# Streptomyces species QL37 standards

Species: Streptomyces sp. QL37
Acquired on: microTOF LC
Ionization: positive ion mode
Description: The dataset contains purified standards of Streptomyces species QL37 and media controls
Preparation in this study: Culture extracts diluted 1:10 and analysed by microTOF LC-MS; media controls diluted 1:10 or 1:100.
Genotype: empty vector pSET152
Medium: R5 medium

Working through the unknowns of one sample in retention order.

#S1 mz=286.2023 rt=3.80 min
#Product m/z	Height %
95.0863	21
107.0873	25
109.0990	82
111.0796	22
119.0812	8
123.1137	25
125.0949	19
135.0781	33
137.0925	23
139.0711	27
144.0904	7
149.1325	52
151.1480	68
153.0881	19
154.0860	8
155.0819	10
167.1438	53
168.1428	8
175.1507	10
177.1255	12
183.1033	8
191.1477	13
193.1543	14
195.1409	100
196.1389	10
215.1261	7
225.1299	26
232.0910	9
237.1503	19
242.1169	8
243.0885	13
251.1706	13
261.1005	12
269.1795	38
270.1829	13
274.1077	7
By mass alone: 107.0873 C8H11+, 95.0863 C7H11+. No confident formula. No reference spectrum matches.

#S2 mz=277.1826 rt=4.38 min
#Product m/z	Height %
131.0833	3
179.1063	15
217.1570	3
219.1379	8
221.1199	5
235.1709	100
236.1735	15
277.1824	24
Ion C17H25O3+, likely [M+H]+ of C17H24O3; structure open. Estimated probability 0.72.
Peak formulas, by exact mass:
  179.1063 = C11H15O2+ (loss of C6H10O)
  219.1379 = C14H19O2+ (loss of C3H6O)
  235.1709 = C15H23O2+ (loss of C2H2O)
  277.1824 = C17H25O3+ precursor
Chance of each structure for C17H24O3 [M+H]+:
  9% (3,6-ditert-butyl-2-formylphenyl) acetate, CC(=O)Oc1c(C(C)(C)C)ccc(C(C)(C)C)c1C=O
  4% (2,6-ditert-butyl-4-formylphenyl) acetate, CC(=O)Oc1c(C(C)(C)C)cc(C=O)cc1C(C)(C)C
  3% CC(=O)OC=C1C=C(C(C)(C)C)C(=O)C(C(C)(C)C)=C1
  84% something else

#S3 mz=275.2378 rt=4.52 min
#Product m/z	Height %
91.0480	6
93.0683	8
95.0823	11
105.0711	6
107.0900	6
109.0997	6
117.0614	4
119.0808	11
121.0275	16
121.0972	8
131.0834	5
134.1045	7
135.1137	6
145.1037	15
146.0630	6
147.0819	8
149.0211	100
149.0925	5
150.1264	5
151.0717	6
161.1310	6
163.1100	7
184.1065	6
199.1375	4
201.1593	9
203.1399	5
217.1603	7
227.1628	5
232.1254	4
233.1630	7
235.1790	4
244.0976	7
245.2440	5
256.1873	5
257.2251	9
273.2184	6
Tentative composition C19H31O+. Some main peaks are unassigned, so the spectrum may be mixed.

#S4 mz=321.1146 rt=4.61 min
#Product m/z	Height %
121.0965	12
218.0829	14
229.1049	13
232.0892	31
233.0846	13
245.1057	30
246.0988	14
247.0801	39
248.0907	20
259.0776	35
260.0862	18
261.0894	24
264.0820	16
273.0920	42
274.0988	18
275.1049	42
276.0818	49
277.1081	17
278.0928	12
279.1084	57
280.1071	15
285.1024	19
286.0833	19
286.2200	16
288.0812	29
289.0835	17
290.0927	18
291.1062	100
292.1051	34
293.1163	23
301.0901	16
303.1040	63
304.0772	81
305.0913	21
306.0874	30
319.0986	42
Tentative composition C20H17O4+.

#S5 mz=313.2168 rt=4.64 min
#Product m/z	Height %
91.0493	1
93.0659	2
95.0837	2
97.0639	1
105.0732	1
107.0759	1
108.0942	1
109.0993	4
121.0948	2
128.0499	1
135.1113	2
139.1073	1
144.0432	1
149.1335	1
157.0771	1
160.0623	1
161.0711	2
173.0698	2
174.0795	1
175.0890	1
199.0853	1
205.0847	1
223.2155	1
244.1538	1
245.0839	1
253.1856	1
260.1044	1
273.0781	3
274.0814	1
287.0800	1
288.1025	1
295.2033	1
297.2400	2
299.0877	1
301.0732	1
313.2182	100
Precursor loses H2O to 295.2033. By mass alone: 149.1335 C11H17+, 135.1113 C5H15N2O2+. No confident formula. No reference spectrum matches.

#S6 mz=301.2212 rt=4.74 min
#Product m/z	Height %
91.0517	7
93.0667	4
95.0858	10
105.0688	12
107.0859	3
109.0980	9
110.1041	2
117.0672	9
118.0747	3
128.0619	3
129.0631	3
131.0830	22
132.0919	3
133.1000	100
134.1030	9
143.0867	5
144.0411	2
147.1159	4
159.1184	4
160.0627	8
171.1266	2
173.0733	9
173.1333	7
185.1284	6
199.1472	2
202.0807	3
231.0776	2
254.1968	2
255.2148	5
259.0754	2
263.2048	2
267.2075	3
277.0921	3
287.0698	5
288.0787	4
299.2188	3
Candidate ion formulas, none certain: C17H33O2S+, score 0.21; C20H29O2+, score 0.19. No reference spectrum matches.

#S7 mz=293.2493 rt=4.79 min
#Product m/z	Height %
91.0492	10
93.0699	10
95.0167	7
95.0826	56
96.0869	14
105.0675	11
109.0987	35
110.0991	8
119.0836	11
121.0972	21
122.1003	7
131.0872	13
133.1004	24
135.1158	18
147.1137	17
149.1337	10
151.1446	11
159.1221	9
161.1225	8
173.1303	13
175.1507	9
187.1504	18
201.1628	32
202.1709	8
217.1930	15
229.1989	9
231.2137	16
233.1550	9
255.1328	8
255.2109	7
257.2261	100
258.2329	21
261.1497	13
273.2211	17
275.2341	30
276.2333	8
Precursor loses 2 H2O to 257.2261. By mass alone: 149.1337 C11H17+. No confident formula. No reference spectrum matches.

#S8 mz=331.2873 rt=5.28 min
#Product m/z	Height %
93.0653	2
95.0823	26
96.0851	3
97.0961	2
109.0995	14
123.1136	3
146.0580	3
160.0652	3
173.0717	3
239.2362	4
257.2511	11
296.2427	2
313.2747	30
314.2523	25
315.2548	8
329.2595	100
Tentative composition C19H39O4+. Some main peaks are unassigned, so the spectrum may be mixed.

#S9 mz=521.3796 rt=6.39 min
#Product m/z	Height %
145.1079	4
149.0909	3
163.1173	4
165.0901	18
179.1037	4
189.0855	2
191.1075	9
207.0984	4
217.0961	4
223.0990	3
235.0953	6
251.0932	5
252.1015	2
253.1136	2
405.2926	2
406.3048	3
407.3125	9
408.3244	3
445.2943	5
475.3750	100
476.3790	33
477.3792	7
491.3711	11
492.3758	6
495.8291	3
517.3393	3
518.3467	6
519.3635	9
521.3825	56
Precursor loses CH2O2 to 475.3750. Candidate ion formulas, none certain: C26H53N2O8+, score 0.25. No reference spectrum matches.

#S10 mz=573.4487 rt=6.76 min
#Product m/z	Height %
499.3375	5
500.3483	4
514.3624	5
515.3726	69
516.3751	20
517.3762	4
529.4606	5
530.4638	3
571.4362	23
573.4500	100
Candidate ion formulas, none certain: C31H61N2O7+, score 0.09. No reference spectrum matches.

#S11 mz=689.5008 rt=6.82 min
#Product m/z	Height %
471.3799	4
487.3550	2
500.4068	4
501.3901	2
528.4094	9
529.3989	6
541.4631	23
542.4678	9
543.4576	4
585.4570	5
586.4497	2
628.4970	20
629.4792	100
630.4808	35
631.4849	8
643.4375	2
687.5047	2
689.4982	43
Tentative composition C39H70NaO8+. Estimated probability 0.59.
Peak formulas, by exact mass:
  585.4570 = C37H61O5+
  689.4982 = C39H70NaO8+ precursor
Chance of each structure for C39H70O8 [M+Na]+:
  9% Plagioneurin a, CCCCCCCCCCCCC(O)C1CCC(C(O)CC(CCCCC(O)CCCCCCCC2=CC(C)OC2=O)OC(C)=O)O1
  7% Uvaribonin, CCCCCCCCCCCCC(O)C1CCC(C(CC(O)CCCCCCCCCC(O)CCC2=CC(C)OC2=O)OC(C)=O)O1
  84% something else

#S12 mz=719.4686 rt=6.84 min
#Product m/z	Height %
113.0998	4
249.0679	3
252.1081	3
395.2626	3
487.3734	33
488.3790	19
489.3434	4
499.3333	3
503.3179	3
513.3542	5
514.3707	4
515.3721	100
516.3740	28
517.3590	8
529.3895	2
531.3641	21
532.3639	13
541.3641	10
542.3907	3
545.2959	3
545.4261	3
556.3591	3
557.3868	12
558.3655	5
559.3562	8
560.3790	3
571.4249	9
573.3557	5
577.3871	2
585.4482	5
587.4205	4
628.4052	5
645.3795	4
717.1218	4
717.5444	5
Candidate ion formulas, none certain: C41H68O8P+, score 0.28. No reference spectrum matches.
